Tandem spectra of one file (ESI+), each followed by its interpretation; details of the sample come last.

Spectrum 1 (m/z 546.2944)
{"ions": [[81.0701, 8, "C6H9+"], [83.0857, 4], [85.1013, 8, "C6H13+"], [95.0856, 15, "C7H11+"], [97.1013, 5, "C7H13+"], [109.1013, 9, "C8H13+"], [111.1169, 5, "C8H15+"], [123.1169, 5, "C9H15+"], [137.1325, 4, "C10H17+"], [211.2058, 22, "C14H27O+"], [229.2165, 5, "C14H29O2+"], [285.2427, 100, "C17H33O3+"], [303.2532, 11, "C17H35O4+"], [511.2573, 4, "C23H43O10S+ (loss of H2O + NH3)"]]}
Interpretation: A weak lead: SQMG 14:0, C23H44O11S, [M+NH4]+. tR 9.9 min.

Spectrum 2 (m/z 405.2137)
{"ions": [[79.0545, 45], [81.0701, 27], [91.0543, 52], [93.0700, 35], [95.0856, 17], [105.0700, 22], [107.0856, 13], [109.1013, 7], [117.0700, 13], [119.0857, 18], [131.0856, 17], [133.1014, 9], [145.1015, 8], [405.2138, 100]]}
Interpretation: By mass alone: 145.1015 C11H13+, 133.1014 C10H13+, 131.0856 C10H11+, 119.0857 C9H11+, 117.0700 C9H9+, 109.1013 C8H13+, 107.0856 C8H11+, 105.0700 C8H9+, 95.0856 C7H11+, 93.0700 C7H9+, 91.0543 C7H7+, 81.0701 C6H9+, 79.0545 C6H7+. Formula candidates: C20H29N4O5+ (score 0.49, explains 100%). tR 10.1 min.

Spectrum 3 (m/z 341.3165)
{"ions": [[81.0702, 41, "C6H9+"], [83.0858, 28, "C6H11+"], [91.0542, 26, "C7H7+"], [93.0701, 42, "C7H9+"], [95.0492, 31, "C6H7O+"], [95.0856, 41, "C7H11+"], [107.0857, 28, "C8H11+"], [109.1014, 26, "C8H13+"], [121.1013, 50, "C9H13+"], [153.1279, 24, "C10H17O+"], [159.0805, 42], [279.2322, 89], [296.2588, 100, "C18H34NO2+ (loss of C2H7N)"], [296.2947, 32, "C19H38NO+ (loss of CH3NO)"]]}
Interpretation: Ion C20H41N2O2+, likely [M+H]+ of C20H40N2O2; structure open. This scan alone may not settle the call. tR 10.2 min.

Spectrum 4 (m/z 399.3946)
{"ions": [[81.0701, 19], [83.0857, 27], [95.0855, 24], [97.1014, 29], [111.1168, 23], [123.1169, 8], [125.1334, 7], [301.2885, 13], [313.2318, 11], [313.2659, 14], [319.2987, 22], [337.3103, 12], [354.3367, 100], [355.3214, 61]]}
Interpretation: Precursor loses C2H7N to 354.3367. By mass alone: 123.1169 C9H15+, 111.1168 C8H15+, 97.1014 C7H13+, 95.0855 C7H11+, 83.0857 C6H11+, 81.0701 C6H9+. tR 11.1 min.

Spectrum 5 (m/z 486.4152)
{"ions": [[107.8737, 4], [109.1014, 30, "C8H13+"], [127.1118, 100, "C8H15O+"], [245.2299, 5], [263.8215, 5], [305.9380, 5], [309.0300, 4], [313.1852, 5], [313.2288, 8], [313.2695, 11], [313.3046, 6], [313.3375, 7], [313.3662, 7], [486.4143, 12, "precursor"]]}
Interpretation: Ion formula C28H56NO5+; adduct and structure open. This scan alone may not settle the call. tR 11.4 min.

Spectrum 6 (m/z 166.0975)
{"ions": [[83.0243, 2], [124.0871, 100, "C6H10N3+ (loss of C2H2O)"], [125.0714, 7, "C6H9N2O+ (loss of C2H3N)"], [125.0822, 50], [149.0822, 8], [166.0976, 26, "precursor"]]}
Interpretation: Ion C8H12N3O+, likely [M+H]+ of C8H11N3O; structure open. tR 12.1 min.
Ranked candidates for C8H11N3O [M+H]+: N-(2,5-dimethylpyrimidin-4-yl)acetamide, CC(=O)Nc1nc(C)ncc1C (in silico), p=0.09 | CC(=O)Nc1cnc(C)nc1C (in silico), p=0.04 | CC(=O)Nc1nc(C)cnc1C (in silico), p=0.04 | something else, p=0.83

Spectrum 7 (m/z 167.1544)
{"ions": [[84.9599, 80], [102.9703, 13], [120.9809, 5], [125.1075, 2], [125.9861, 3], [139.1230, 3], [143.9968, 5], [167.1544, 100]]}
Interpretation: Ion formula probably C10H19N2+. The call may need more than this one scan. tR 13.2 min.

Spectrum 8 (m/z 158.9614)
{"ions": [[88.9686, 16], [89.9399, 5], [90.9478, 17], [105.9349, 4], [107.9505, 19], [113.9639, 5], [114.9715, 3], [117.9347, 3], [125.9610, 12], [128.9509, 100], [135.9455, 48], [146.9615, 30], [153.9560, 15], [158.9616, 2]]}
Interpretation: Likely inorganic or metal-containing ion. tR 13.3 min.

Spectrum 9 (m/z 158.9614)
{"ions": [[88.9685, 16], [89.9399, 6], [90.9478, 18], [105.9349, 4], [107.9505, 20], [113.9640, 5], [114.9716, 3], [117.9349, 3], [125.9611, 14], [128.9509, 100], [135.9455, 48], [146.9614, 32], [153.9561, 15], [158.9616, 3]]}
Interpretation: Likely inorganic or metal-containing ion. tR 13.4 min.

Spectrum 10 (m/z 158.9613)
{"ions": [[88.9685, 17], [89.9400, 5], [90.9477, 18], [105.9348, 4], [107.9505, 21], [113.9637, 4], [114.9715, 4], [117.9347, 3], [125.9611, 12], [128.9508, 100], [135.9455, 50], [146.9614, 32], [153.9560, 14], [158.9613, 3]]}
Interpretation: Likely inorganic or metal-containing ion. tR 13.5 min.

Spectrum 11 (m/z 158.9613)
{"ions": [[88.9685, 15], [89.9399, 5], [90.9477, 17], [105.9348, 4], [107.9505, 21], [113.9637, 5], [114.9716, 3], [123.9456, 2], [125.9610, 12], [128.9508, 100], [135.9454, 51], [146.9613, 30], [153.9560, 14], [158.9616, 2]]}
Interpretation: Likely inorganic or metal-containing ion. tR 13.6 min.

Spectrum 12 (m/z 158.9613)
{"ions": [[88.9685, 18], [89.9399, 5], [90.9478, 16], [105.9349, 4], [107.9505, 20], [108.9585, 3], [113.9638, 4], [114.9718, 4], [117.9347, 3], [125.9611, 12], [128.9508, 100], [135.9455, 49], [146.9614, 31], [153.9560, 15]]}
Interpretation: Likely inorganic or metal-containing ion. tR 13.8 min.

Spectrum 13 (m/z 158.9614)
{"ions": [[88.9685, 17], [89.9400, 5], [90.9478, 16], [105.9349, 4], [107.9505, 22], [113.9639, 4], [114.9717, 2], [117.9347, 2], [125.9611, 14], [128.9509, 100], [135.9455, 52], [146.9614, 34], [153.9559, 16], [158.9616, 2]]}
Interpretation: Likely inorganic or metal-containing ion. tR 13.9 min.

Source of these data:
Source given for the study: Ocean Environmental Samples
Instrument: Q Exactive
Study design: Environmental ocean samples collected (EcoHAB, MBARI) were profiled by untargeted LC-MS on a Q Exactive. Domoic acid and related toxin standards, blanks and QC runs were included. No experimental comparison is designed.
Sample metadata: method: Q Exactive
Data set: 220420 EcoHABMBARI0421 EnvMetabOrbi
